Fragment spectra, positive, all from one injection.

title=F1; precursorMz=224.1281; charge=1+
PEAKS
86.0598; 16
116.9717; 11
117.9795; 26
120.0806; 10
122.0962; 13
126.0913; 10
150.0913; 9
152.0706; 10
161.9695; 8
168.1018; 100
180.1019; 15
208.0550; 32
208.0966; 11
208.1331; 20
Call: Best ion formula, uncertain: C12H18NO3+. Estimated probability 0.79. Retention 1.7 min.
Peaks:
- 208.0966 C11H14NO3+ (loss of CH4)
- 180.1019 C10H14NO2+ (loss of C2H4O)
- 168.1018 C9H14NO2+ (loss of C3H4O)
- 152.0706 C8H10NO2+ (loss of C4H8O)
- 150.0913 C9H12NO+ (loss of C3H6O2)
- 126.0913 C7H12NO+ (loss of C5H6O2)
- 122.0962 C8H12N+
- 120.0806 C8H10N+
- 86.0598 C4H8NO+

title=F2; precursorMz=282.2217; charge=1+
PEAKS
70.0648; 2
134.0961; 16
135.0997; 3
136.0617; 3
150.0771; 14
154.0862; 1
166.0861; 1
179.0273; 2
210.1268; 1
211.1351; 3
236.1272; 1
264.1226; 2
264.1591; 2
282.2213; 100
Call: Best ion formula, uncertain: C20H28N+. Retention 1.6 min.

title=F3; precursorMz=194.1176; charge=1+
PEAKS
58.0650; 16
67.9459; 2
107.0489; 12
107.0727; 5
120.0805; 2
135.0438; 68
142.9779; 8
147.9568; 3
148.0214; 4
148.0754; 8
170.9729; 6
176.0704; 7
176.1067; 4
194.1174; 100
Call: Likely formula C11H16NO2 ([M]+, ion C11H16NO2+). Estimated probability 0.80. Retention 1.6 min.
Peaks:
- 194.1174 precursor
- 176.1067 C11H14NO+ (loss of H2O)
- 148.0754 C9H10NO+ (loss of C2H6O)
- 135.0438 C8H7O2+ (loss of C3H9N)
- 107.0489 C7H7O+ (loss of C4H9NO)
- 58.0650 C3H8N+
Possible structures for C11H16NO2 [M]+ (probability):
- (4-carboxyphenyl)methyl-trimethylazanium, C[N+](C)(C)Cc1ccc(C(=O)O)cc1: 53%
- (3-carboxyphenyl)methyl-trimethylazanium, C[N+](C)(C)Cc1cccc(C(=O)O)c1: 6%
- none of these: 41%

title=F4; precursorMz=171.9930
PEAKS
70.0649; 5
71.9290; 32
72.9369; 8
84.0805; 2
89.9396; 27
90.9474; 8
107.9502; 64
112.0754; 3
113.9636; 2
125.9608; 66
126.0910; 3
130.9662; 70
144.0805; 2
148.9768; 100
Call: Reads as inorganic or metal-containing ion. Estimated probability 0.80. Retention 1.5 min.

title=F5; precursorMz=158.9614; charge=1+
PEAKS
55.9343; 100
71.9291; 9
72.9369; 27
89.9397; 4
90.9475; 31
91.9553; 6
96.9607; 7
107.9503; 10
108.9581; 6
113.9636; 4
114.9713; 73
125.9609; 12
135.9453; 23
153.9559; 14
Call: Reads as inorganic or metal-containing ion. Estimated probability 0.80. Retention 1.8 min.

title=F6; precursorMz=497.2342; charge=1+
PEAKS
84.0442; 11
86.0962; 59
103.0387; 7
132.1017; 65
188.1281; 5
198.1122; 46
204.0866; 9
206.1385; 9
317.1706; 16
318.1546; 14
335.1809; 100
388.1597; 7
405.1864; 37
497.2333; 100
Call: Likely formula C20H36N2O12 ([M+H]+, ion C20H37N2O12+). Estimated probability 0.87. Retention 2.1 min.
Peaks:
- 497.2333 precursor
- 405.1864 C17H29N2O9+ (loss of C3H8O3)
- 388.1597 C17H26NO9+
- 335.1809 C14H27N2O7+
- 318.1546 C14H24NO7+
- 317.1706 C14H25N2O6+
- 206.1385 C9H20NO4+
- 204.0866 C8H14NO5+
- 198.1122 C10H16NO3+
- 188.1281 C9H18NO3+
- 132.1017 C6H14NO2+
- 103.0387 C4H7O3+
- 86.0962 C5H12N+
- 84.0442 C4H6NO+

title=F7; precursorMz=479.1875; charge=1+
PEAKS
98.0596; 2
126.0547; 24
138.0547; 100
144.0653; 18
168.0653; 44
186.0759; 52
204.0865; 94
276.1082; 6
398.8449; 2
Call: [M+H-H2O]+ of C19H32N2O13; probably (NAG)(NAM)-None, CC(=O)NC1C(OC2C(CO)OC(O)C(NC(C)=O)C2OC(C)C(=O)O)OC(CO)C(O)C1O or a near isomer. Likely class: Organooxygen compounds. Estimated probability 0.82. Retention 1.5 min.
Peaks:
- 204.0865 C8H14NO5+
- 186.0759 C8H12NO4+
- 168.0653 C8H10NO3+
- 144.0653 C6H10NO3+
- 138.0547 C7H8NO2+
- 126.0547 C6H8NO2+
Possible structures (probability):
- (NAG)(NAM)-None, CC(=O)NC1C(OC2C(CO)OC(O)C(NC(C)=O)C2OC(C)C(=O)O)OC(CO)C(O)C1O as [M+H-H2O]+: 48%
- (NAG)(anNAM)-None, CC(=O)NC1C(OC2C3COC(O3)C(NC(C)=O)C2OC(C)C(=O)O)OC(CO)C(O)C1O as [M+H]+: 7%
- beta-MurNAc-(1->4)-GlcpNAc, CC(=O)NC1C(O)OC(CO)C(OC2OC(CO)C(O)C(OC(C)C(=O)O)C2NC(C)=O)C1O as [M+H-H2O]+: 7%
- CC(=O)NC1C(OC(=O)C(C)OC2C(O)C(CO)OC(O)C2NC(C)=O)OC(CO)C(O)C1O as [M+H-H2O]+: 3%
- none of these: 35%

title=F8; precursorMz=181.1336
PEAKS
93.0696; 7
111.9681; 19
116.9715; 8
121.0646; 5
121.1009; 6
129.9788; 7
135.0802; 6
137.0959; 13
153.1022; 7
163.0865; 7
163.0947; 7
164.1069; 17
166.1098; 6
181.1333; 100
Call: Likely formula C10H16N2O ([M+H]+, ion C10H17N2O+). Estimated probability 0.76. Retention 1.6 min.
Peaks:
- 181.1333 precursor
- 166.1098 C9H14N2O+•
- 164.1069 C10H14NO+ (loss of NH3)
- 153.1022 C8H13N2O+ (loss of C2H4)
- 137.0959 C9H13O+ (loss of CH4N2)
- 135.0802 C9H11O+ (loss of CH6N2)
- 121.1009 C9H13+ (loss of CH4N2O)
- 121.0646 C8H9O+ (loss of C2H8N2)
- 93.0696 C7H9+ (loss of C3H8N2O)

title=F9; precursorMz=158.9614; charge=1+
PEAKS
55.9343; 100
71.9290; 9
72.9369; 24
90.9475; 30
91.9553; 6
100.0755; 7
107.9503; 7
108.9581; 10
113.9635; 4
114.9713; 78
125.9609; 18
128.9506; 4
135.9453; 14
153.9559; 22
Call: Reads as inorganic or metal-containing ion. Estimated probability 0.80. Retention 1.5 min.

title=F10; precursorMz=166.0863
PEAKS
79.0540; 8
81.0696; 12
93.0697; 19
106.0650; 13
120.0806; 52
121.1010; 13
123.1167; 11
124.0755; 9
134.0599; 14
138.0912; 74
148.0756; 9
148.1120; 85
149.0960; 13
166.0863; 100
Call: Composition C9H12NO2+; not identified further. Estimated probability 0.98. Retention 1.9 min.
Peaks:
- 166.0863 precursor
- 148.0756 C9H10NO+ (loss of H2O)
- 138.0912 C8H12NO+ (loss of CO)
- 134.0599 C8H8NO+ (loss of CH4O)
- 124.0755 C7H10NO+ (loss of C2H2O)
- 120.0806 C8H10N+ (loss of CH2O2)
- 106.0650 C7H8N+ (loss of C2H4O2)
- 93.0697 C7H9+ (loss of C2H3NO2)
- 81.0696 C6H9+ (loss of C3H3NO2)
- 79.0540 C6H7+ (loss of C3H5NO2)

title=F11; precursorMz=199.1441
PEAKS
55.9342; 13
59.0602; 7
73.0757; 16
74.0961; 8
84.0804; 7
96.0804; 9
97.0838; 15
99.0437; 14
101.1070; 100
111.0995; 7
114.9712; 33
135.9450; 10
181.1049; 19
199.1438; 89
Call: Best ion formula, uncertain: C10H19N2O2+. Estimated probability 0.77. Retention 1.9 min.
Peaks:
- 199.1438 precursor
- 101.1070 C5H13N2+ (loss of C5H6O2)
- 99.0437 C5H7O2+
- 96.0804 C6H10N+
- 84.0804 C5H10N+
- 74.0961 C4H12N+
- 73.0757 C3H9N2+
- 59.0602 C2H7N2+

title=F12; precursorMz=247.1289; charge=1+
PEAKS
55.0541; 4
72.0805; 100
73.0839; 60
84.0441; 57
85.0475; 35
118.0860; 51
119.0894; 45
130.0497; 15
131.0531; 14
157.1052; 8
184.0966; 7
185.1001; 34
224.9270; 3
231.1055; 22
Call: Likely formula C10H18N2O5 ([M+H]+, ion C10H19N2O5+). Likely class: Carboxylic acids and derivatives. Estimated probability 0.88. Retention 1.6 min.
Peaks:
- 184.0966 C9H14NO3+ (loss of CH5NO2)
- 130.0497 C5H8NO3+
- 118.0860 C5H12NO2+
- 84.0441 C4H6NO+
- 72.0805 C4H10N+
Possible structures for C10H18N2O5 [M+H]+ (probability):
- 2-amino-5-[[(1S)-1-carboxybutyl]amino]-5-oxopentanoic acid, CCCC(NC(=O)CCC(N)C(=O)O)C(=O)O: 35%
- gamma-glutamylvaline, CC(C)C(NC(=O)CCC(N)C(=O)O)C(=O)O: 26%
- 4-amino-5-[[(1S)-1-carboxybutyl]amino]-5-oxopentanoic acid, CCCC(NC(=O)C(N)CCC(=O)O)C(=O)O: 5%
- none of these: 34%

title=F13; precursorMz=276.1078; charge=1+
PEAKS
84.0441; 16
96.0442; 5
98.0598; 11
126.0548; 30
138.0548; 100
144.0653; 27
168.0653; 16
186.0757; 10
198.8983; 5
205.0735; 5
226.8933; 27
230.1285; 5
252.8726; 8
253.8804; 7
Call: Likely N-Acetylmuramic Acid, CC(=O)NC1C(O)OC(CO)C(O)C1OC(C)C(=O)O (C11H19NO8, [M+H-H2O]+). Likely class: Organooxygen compounds. Estimated probability 0.74. Retention 1.5 min.
Peaks:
- 186.0757 C8H12NO4+ (loss of C3H6O3)
- 168.0653 C8H10NO3+
- 144.0653 C6H10NO3+
- 138.0548 C7H8NO2+
- 126.0548 C6H8NO2+
- 98.0598 C5H8NO+
- 96.0442 C5H6NO+
- 84.0441 C4H6NO+
Possible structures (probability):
- N-Acetylmuramic Acid, CC(=O)NC1C(O)OC(CO)C(O)C1OC(C)C(=O)O as [M+H-H2O]+: 74%
- CC(O)=NC1C2OCC(O2)C(O)C1OC(C)C(=O)O as [M+H]+: 13%
- none of these: 13%

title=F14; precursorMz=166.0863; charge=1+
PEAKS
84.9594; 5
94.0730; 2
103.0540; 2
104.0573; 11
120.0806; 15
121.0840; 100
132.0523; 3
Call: Composition C9H12NO2+; not identified further. Some main peaks are unassigned, so the spectrum may be mixed. Retention 1.7 min.

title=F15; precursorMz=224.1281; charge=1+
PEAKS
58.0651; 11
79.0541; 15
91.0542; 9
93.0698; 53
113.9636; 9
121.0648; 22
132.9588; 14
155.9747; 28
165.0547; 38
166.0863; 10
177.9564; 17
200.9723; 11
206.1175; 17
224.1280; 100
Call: Best ion formula, uncertain: C12H18NO3+. Estimated probability 0.82. Retention 1.8 min.
Peaks:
- 224.1280 precursor
- 206.1175 C12H16NO2+ (loss of H2O)
- 166.0863 C9H12NO2+ (loss of C3H6O)
- 165.0547 C9H9O3+ (loss of C3H9N)
- 121.0648 C8H9O+
- 93.0698 C7H9+
- 91.0542 C7H7+
- 79.0541 C6H7+
- 58.0651 C3H8N+

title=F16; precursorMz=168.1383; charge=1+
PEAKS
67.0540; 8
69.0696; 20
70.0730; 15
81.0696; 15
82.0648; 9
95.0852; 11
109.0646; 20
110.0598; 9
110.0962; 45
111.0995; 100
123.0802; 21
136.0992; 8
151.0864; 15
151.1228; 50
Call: Likely formula C10H17NO ([M+H]+, ion C10H18NO+). Some main peaks are unassigned, so the spectrum may be mixed. Retention 1.6 min.

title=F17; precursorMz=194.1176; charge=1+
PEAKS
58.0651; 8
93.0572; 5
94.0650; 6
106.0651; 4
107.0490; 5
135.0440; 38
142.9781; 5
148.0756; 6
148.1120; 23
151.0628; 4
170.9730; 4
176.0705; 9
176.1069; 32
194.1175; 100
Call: Composition C11H16NO2+; not identified further. This scan alone may not settle the call. Estimated probability 0.97. Retention 2.0 min.
Peaks:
- 194.1175 precursor
- 176.1069 C11H14NO+ (loss of H2O)
- 148.1120 C10H14N+ (loss of CH2O2)
- 148.0756 C9H10NO+ (loss of C2H6O)
- 135.0440 C8H7O2+ (loss of C3H9N)
- 107.0490 C7H7O+ (loss of C4H9NO)
- 106.0651 C7H8N+ (loss of C4H8O2)
- 94.0650 C6H8N+
- 93.0572 C6H7N+•
- 58.0651 C3H8N+

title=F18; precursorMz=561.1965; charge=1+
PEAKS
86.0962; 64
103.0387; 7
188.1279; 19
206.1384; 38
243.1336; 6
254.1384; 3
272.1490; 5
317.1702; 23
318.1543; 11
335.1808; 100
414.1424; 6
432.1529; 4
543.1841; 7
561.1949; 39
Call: Best ion formula, uncertain: C20H37N2O14S+. Estimated probability 0.65. Retention 2.1 min.
Peaks:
- 561.1949 precursor
- 543.1841 C20H35N2O13S+ (loss of H2O)
- 414.1424 C15H28NO10S+
- 335.1808 C14H27N2O7+
- 318.1543 C14H24NO7+
- 317.1702 C14H25N2O6+
- 272.1490 C13H22NO5+
- 243.1336 C11H19N2O4+
- 206.1384 C9H20NO4+
- 188.1279 C9H18NO3+
- 103.0387 C4H7O3+
- 86.0962 C5H12N+

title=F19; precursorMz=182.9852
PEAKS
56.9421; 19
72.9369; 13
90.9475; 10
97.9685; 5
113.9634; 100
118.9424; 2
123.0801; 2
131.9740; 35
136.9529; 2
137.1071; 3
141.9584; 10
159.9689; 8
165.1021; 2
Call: Reads as inorganic or metal-containing ion. Estimated probability 0.80. Retention 1.6 min.

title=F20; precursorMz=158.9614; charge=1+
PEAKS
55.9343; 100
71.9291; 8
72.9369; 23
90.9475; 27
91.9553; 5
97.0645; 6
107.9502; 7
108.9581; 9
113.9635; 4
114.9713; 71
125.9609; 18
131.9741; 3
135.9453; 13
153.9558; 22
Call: Reads as inorganic or metal-containing ion. Estimated probability 0.80. Retention 2.1 min.

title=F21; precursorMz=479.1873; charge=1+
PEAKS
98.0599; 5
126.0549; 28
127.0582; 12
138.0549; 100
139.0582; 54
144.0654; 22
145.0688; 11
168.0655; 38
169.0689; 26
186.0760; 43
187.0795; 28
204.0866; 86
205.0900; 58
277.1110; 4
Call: [M+H-H2O]+ of C19H32N2O13; probably (NAG)(NAM)-None, CC(=O)NC1C(OC2C(CO)OC(O)C(NC(C)=O)C2OC(C)C(=O)O)OC(CO)C(O)C1O or a near isomer. Likely class: Organooxygen compounds. Estimated probability 0.76. Retention 1.7 min.
Peaks:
- 204.0866 C8H14NO5+
- 186.0760 C8H12NO4+
- 168.0655 C8H10NO3+
- 144.0654 C6H10NO3+
- 138.0549 C7H8NO2+
- 126.0549 C6H8NO2+
- 98.0599 C5H8NO+
Possible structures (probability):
- (NAG)(NAM)-None, CC(=O)NC1C(OC2C(CO)OC(O)C(NC(C)=O)C2OC(C)C(=O)O)OC(CO)C(O)C1O as [M+H-H2O]+: 14%
- (NAG)(anNAM)-None, CC(=O)NC1C(OC2C3COC(O3)C(NC(C)=O)C2OC(C)C(=O)O)OC(CO)C(O)C1O as [M+H]+: 4%
- none of these: 82%

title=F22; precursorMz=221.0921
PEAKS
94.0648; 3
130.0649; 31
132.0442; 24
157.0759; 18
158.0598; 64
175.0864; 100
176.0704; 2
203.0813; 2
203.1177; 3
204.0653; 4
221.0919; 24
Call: [M+H]+ of C11H12N2O3; best candidate, uncertain: Oxindolylalanine, NC(CC1C(=O)Nc2ccccc21)C(=O)O. Likely class: Indoles and derivatives. Estimated probability 0.64. Retention 1.9 min.
Peaks:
- 221.0919 precursor
- 175.0864 C10H11N2O+ (loss of CH2O2)
- 158.0598 C10H8NO+ (loss of CH5NO2)
- 157.0759 C10H9N2+ (loss of CH2O2 + H2O)
- 132.0442 C8H6NO+ (loss of C3H7NO2)
- 130.0649 C9H8N+ (loss of C2H5NO3)
Possible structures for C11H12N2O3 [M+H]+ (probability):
- Oxindolylalanine, NC(CC1C(=O)Nc2ccccc21)C(=O)O: 64%
- O=C(O)C1CC2c3ccccc3NOC2N1: 4%
- 2-(3-amino-2-oxo-3,4-dihydro-1H-quinolin-4-yl)acetic acid, NC1C(=O)Nc2ccccc2C1CC(=O)O: 4%
- O=C(O)C1CC2(O)c3ccccc3NC2N1: 3%
- none of these: 25%

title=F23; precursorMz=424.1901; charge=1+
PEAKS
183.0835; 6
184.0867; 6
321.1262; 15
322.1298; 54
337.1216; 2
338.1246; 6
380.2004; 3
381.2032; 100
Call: Composition C20H30N3O5S+; not identified further. This scan alone may not settle the call. Some main peaks are unassigned, so the spectrum may be mixed. Retention 2.1 min.

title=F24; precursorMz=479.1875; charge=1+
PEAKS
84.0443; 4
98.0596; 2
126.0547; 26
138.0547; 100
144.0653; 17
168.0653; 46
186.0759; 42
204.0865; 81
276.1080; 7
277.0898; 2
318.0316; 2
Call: [M+H-H2O]+ of C19H32N2O13; probably (NAG)(NAM)-None, CC(=O)NC1C(OC2C(CO)OC(O)C(NC(C)=O)C2OC(C)C(=O)O)OC(CO)C(O)C1O or a near isomer. Likely class: Organooxygen compounds. Estimated probability 0.82. Retention 1.6 min.
Peaks:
- 276.1080 C11H18NO7+
- 204.0865 C8H14NO5+
- 186.0759 C8H12NO4+
- 168.0653 C8H10NO3+
- 144.0653 C6H10NO3+
- 138.0547 C7H8NO2+
- 126.0547 C6H8NO2+
Possible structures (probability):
- (NAG)(NAM)-None, CC(=O)NC1C(OC2C(CO)OC(O)C(NC(C)=O)C2OC(C)C(=O)O)OC(CO)C(O)C1O as [M+H-H2O]+: 48%
- (NAG)(anNAM)-None, CC(=O)NC1C(OC2C3COC(O3)C(NC(C)=O)C2OC(C)C(=O)O)OC(CO)C(O)C1O as [M+H]+: 7%
- beta-MurNAc-(1->4)-GlcpNAc, CC(=O)NC1C(O)OC(CO)C(OC2OC(CO)C(O)C(OC(C)C(=O)O)C2NC(C)=O)C1O as [M+H-H2O]+: 7%
- CC(=O)NC1C(OC(=O)C(C)OC2C(O)C(CO)OC(O)C2NC(C)=O)OC(CO)C(O)C1O as [M+H-H2O]+: 3%
- none of these: 35%

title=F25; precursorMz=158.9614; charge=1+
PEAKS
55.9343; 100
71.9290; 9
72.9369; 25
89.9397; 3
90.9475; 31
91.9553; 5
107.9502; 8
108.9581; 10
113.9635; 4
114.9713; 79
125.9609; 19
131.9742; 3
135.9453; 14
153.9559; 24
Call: Reads as inorganic or metal-containing ion. Estimated probability 0.80. Retention 1.8 min.

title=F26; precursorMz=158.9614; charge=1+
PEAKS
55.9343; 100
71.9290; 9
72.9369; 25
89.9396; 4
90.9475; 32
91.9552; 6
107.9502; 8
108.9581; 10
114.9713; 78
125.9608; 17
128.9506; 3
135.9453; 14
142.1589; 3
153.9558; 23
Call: Reads as inorganic or metal-containing ion. Estimated probability 0.80. Retention 1.7 min.

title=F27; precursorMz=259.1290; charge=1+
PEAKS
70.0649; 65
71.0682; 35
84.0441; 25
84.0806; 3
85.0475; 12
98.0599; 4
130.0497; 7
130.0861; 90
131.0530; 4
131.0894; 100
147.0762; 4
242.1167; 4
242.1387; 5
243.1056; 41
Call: Likely formula C11H18N2O5 ([M+H]+, ion C11H19N2O5+). Some main peaks are unassigned, so the spectrum may be mixed. Retention 1.8 min.

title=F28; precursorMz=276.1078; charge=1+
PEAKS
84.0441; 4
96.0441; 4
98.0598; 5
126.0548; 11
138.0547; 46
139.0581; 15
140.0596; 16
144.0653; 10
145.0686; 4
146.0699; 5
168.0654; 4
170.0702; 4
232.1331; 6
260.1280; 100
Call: Composition C11H18NO7+; not identified further. Some main peaks are unassigned, so the spectrum may be mixed. Retention 1.8 min.

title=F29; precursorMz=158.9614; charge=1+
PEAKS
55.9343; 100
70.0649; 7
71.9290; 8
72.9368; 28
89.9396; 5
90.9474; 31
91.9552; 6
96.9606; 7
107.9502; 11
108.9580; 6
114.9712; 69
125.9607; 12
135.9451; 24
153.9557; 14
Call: Reads as inorganic or metal-containing ion. Estimated probability 0.80. Retention 2.1 min.

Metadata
Instrument: Orbitrap Fusion Lumos
Preparation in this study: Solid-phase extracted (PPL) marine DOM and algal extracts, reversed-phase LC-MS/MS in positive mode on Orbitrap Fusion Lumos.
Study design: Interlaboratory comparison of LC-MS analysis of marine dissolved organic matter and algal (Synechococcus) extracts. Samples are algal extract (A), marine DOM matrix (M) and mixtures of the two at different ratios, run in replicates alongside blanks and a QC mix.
Material: algal extract
Method: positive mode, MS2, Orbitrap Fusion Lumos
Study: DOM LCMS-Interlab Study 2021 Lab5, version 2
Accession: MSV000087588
